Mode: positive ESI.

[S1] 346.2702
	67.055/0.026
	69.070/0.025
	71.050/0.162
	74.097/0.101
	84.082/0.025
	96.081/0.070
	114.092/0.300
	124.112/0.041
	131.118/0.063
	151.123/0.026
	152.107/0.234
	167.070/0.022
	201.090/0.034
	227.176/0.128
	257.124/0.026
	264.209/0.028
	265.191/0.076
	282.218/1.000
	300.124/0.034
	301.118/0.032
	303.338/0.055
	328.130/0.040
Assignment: Best ion formula, uncertain: C17H36N3O4+. Another ion of the same compound would help confirm this. Retention time: 119 s.
Peaks: 282.218 = C15H28N3O2+ (loss of C2H8O2); 265.191 = C15H25N2O2+ (loss of C2H11NO2); 227.176 = C12H23N2O2+; 152.107 = C9H14NO+; 131.118 = C6H15N2O+; 124.112 = C8H14N+; 114.092 = C6H12NO+; 96.081 = C6H10N+; 74.097 = C4H12N+; 71.050 = C4H7O+

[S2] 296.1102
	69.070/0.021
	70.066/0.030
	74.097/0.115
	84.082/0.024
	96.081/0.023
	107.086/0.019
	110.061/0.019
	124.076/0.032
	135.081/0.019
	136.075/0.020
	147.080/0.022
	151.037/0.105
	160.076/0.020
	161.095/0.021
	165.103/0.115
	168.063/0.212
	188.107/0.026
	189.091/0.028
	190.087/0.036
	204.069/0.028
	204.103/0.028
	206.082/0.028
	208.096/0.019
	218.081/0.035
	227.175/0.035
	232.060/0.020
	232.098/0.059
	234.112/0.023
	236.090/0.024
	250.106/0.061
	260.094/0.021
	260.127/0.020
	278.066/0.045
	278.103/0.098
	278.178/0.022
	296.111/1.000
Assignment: Best ion formula, uncertain: C12H19NNaO6+. Another ion of the same compound would help confirm this. Retention time: 125 s.
Peaks: 296.111 = C12H19NNaO6+ precursor; 250.106 = C11H17NNaO4+ (loss of CH2O2); 236.090 = C10H15NNaO4+ (loss of C2H4O2); 208.096 = C9H15NNaO3+ (loss of C3H4O3); 206.082 = C11H12NO3+ (loss of CH7NaO3); 204.103 = C12H14NO2+ (loss of H5NaO4); 190.087 = C11H12NO2+; 168.063 = C6H11NNaO3+; 161.095 = C9H14NaO+; 160.076 = C10H10NO+; 151.037 = C6H8NaO3+; 147.080 = C10H11O+; 136.075 = C8H10NO+; 135.081 = C9H11O+; 124.076 = C7H10NO+; 110.061 = C6H8NO+; 107.086 = C8H11+; 96.081 = C6H10N+; 84.082 = C5H10N+; 74.097 = C4H12N+; 70.066 = C4H8N+; 69.070 = C5H9+

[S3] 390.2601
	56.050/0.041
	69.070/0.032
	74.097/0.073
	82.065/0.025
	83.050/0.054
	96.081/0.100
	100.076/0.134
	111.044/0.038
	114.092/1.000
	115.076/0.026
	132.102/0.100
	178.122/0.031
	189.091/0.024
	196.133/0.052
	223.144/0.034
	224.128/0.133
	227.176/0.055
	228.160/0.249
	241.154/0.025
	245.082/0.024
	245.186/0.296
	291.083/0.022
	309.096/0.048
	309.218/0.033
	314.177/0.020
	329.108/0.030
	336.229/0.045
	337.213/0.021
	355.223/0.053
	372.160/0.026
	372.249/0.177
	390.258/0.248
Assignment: Best ion formula, uncertain: C18H36N3O6+. Retention time: 112 s.
Peaks: 390.258 = C18H36N3O6+ precursor; 336.229 = C18H30N3O3+ (loss of 3 H2O); 245.186 = C12H25N2O3+; 228.160 = C12H22NO3+; 227.176 = C12H23N2O2+; 132.102 = C6H14NO2+; 114.092 = C6H12NO+; 100.076 = C5H10NO+; 96.081 = C6H10N+; 83.050 = C5H7O+; 74.097 = C4H12N+; 56.050 = C3H6N+

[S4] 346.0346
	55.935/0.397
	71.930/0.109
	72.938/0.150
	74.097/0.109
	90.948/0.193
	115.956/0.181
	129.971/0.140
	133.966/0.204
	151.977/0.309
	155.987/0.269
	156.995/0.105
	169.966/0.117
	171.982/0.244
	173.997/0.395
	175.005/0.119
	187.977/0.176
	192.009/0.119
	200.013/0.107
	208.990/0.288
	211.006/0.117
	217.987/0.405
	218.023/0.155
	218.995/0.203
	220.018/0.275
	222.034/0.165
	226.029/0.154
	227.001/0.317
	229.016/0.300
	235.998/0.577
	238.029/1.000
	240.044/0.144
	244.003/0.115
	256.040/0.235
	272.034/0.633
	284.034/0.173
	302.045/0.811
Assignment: Reads as iron adduct ion (FeC12H18O8+). Retention time: 106 s.

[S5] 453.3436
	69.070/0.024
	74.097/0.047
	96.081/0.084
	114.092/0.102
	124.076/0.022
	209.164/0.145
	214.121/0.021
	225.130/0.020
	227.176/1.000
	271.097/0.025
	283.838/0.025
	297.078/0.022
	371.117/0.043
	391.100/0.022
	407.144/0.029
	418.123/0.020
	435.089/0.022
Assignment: Best ion formula, uncertain: C24H45N4O4+. Retention time: 114 s.
Peaks: 227.176 = C12H23N2O2+; 114.092 = C6H12NO+; 96.081 = C6H10N+; 74.097 = C4H12N+

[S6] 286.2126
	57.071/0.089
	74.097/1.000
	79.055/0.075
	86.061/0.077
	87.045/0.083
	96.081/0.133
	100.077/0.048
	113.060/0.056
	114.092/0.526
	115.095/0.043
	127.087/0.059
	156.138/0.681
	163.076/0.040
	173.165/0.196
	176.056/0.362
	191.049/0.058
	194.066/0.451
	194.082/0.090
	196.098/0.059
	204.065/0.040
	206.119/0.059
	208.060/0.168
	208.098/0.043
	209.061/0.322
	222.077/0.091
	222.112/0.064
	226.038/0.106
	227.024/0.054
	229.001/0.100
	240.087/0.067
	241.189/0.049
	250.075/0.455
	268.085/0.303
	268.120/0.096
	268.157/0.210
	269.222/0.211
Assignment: Best ion formula, uncertain: C14H28N3O3+. Retention time: 119 s.

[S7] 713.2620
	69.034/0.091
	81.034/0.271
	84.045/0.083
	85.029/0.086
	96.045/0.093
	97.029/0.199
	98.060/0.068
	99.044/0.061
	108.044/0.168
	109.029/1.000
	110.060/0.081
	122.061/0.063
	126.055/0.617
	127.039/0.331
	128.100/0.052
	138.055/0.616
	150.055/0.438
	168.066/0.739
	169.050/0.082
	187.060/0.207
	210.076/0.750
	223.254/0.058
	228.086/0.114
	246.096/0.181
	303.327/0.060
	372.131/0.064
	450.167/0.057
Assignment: Best ion formula, uncertain: C28H45N2O19+. Retention time: 119 s.
Peaks: 372.131 = C16H22NO9+; 210.076 = C10H12NO4+; 187.060 = C8H11O5+; 169.050 = C8H9O4+; 168.066 = C8H10NO3+; 150.055 = C8H8NO2+; 138.055 = C7H8NO2+; 127.039 = C6H7O3+; 126.055 = C6H8NO2+; 122.061 = C7H8NO+; 110.060 = C6H8NO+; 109.029 = C6H5O2+; 108.044 = C6H6NO+; 99.044 = C5H7O2+; 98.060 = C5H8NO+; 97.029 = C5H5O2+; 96.045 = C5H6NO+; 85.029 = C4H5O2+; 84.045 = C4H6NO+; 81.034 = C5H5O+; 69.034 = C4H5O+

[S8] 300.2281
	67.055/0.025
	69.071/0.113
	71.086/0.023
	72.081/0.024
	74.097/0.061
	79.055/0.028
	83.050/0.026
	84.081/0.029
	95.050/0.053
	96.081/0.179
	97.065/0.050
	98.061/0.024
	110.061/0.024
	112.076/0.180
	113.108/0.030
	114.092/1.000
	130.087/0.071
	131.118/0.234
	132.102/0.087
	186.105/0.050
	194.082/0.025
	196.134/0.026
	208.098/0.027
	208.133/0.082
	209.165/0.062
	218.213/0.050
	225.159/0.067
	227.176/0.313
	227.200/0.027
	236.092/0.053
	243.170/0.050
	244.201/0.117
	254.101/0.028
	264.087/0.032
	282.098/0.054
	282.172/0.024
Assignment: Best ion formula, uncertain: C15H30N3O3+. Another ion of the same compound would help confirm this. Retention time: 121 s.
Peaks: 243.170 = C12H23N2O3+ (loss of C3H7N); 227.176 = C12H23N2O2+ (loss of C3H7NO); 218.213 = C12H28NO2+ (loss of C3H2N2O); 209.165 = C12H21N2O+ (loss of C3H9NO2); 132.102 = C6H14NO2+; 131.118 = C6H15N2O+; 130.087 = C6H12NO2+; 114.092 = C6H12NO+; 112.076 = C6H10NO+; 97.065 = C6H9O+; 96.081 = C6H10N+; 95.050 = C6H7O+; 74.097 = C4H12N+; 69.071 = C5H9+

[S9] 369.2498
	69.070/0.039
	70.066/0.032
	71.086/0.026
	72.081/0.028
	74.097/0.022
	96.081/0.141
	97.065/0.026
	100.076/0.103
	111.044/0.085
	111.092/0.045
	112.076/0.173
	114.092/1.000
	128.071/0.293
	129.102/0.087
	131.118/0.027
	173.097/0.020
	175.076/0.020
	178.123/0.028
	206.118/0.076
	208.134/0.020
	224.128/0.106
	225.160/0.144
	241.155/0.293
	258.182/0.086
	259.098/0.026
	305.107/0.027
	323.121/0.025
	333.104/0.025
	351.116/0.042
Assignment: Likely formula C18H32N4O4 ([M+H]+, ion C18H33N4O4+). Retention time: 122 s.
Peaks: 258.182 = C12H24N3O3+; 241.155 = C12H21N2O3+; 225.160 = C12H21N2O2+; 224.128 = C12H18NO3+; 206.118 = C12H16NO2+; 129.102 = C6H13N2O+; 128.071 = C6H10NO2+; 114.092 = C6H12NO+; 112.076 = C6H10NO+; 111.092 = C6H11N2+; 111.044 = C6H7O2+; 100.076 = C5H10NO+; 96.081 = C6H10N+

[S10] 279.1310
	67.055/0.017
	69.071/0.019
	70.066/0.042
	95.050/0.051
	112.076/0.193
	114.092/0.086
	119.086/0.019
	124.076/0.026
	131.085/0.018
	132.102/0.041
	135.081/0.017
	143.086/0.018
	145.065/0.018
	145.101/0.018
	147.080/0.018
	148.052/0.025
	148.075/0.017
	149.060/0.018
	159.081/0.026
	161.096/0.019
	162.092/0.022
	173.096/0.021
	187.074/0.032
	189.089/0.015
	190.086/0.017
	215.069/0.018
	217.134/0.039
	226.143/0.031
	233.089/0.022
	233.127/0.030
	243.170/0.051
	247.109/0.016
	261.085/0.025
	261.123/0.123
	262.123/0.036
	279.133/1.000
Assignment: Mass differences fit CH2O2 to 233.127, C2H6O to 233.089. Low-mass fragments fit 135.081 C9H11O+, 132.102 C6H14NO2+, 119.086 C9H11+, 114.092 C6H12NO+, 112.076 C6H10NO+, 95.050 C6H7O+, 70.066 C4H8N+, 69.071 C5H9+, 67.055 C5H7+. Commonly read as 70.066 (proline immonium), though other structures fit. Retention time: 106 s.

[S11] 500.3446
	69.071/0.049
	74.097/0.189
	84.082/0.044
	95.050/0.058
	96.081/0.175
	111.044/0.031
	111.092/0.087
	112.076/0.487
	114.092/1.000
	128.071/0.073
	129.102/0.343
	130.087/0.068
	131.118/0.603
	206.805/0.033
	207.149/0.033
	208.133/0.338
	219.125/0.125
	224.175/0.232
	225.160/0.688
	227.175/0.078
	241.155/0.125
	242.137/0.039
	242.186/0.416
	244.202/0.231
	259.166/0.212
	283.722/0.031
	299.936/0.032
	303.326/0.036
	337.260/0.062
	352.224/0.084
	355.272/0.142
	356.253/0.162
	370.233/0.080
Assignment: Low-mass fragments fit 131.118 C6H15N2O+, 130.087 C6H12NO2+, 128.071 C6H10NO2+, 114.092 C6H12NO+, 112.076 C6H10NO+, 111.092 C6H11N2+, 96.081 C6H10N+, 95.050 C6H7O+, 74.097 C4H12N+. Retention time: 114 s.

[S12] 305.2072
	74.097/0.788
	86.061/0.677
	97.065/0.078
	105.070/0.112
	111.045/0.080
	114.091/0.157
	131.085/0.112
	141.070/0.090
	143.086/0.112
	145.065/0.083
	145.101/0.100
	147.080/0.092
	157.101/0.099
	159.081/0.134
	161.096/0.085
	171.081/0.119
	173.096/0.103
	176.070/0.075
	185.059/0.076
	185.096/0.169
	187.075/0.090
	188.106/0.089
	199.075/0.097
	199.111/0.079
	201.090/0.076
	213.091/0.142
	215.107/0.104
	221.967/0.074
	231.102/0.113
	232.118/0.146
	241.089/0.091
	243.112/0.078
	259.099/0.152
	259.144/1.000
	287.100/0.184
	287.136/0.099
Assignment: Low-mass fragments fit 114.091 C6H12NO+, 105.070 C8H9+, 97.065 C6H9O+, 86.061 C4H8NO+, 74.097 C4H12N+. Retention time: 112 s.

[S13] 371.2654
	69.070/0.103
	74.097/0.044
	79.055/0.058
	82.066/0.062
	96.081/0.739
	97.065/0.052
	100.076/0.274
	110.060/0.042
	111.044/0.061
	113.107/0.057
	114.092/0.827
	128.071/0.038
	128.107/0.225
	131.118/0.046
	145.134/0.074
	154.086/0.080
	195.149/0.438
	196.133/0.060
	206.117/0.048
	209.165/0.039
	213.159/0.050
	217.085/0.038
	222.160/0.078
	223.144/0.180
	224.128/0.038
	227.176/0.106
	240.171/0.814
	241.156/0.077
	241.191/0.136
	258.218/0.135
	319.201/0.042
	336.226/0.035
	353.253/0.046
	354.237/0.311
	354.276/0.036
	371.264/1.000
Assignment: Low-mass fragments fit 145.134 C7H17N2O+, 131.118 C6H15N2O+, 128.107 C7H14NO+, 114.092 C6H12NO+, 113.107 C6H13N2+, 111.044 C6H7O2+, 110.060 C6H8NO+, 100.076 C5H10NO+, 97.065 C6H9O+, 96.081 C6H10N+, 82.066 C5H8N+, 79.055 C6H7+, 74.097 C4H12N+, 69.070 C5H9+. Retention time: 119 s.

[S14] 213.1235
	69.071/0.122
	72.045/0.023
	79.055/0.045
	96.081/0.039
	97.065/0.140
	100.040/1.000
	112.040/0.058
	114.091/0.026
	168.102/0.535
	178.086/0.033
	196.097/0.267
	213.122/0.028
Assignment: Likely formula C10H16N2O3 ([M+H]+, ion C10H17N2O3+). Retention time: 116 s.
Peaks: 213.122 = C10H17N2O3+ precursor; 196.097 = C10H14NO3+ (loss of NH3); 168.102 = C9H14NO2+ (loss of CH3NO); 112.040 = C5H6NO2+; 100.040 = C4H6NO2+; 97.065 = C6H9O+; 79.055 = C6H7+; 69.071 = C5H9+

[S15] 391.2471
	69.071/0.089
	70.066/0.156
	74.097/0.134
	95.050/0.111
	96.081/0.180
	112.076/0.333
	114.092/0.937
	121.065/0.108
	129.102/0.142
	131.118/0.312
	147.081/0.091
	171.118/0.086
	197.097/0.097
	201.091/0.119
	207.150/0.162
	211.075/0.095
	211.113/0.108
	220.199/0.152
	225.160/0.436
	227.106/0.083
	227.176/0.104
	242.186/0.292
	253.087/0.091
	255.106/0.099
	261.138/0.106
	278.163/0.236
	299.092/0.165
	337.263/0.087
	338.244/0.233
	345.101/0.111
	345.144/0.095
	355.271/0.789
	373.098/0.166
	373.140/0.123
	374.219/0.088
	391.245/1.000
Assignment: Mass differences fit HCl to 355.271. Low-mass fragments fit 171.118 C13H15+, 131.118 C6H15N2O+, 121.065 C8H9O+, 114.092 C6H12NO+, 112.076 C6H10NO+, 96.081 C6H10N+, 95.050 C6H7O+, 74.097 C4H12N+, 70.066 C4H8N+. Commonly read as 70.066 (proline immonium), though other structures fit. Retention time: 125 s.

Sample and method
Source given for the study: environmental samples
Mass spectrometer: Q Exactive HF
Preparation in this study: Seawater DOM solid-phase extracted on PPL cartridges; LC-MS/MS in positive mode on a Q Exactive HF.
Sample: extract: PPL solid-phase extraction; method: LC-MS/MS positive mode, Q Exactive HF; material: seawater dissolved organic matter; setting: incubation experiment E1
Study: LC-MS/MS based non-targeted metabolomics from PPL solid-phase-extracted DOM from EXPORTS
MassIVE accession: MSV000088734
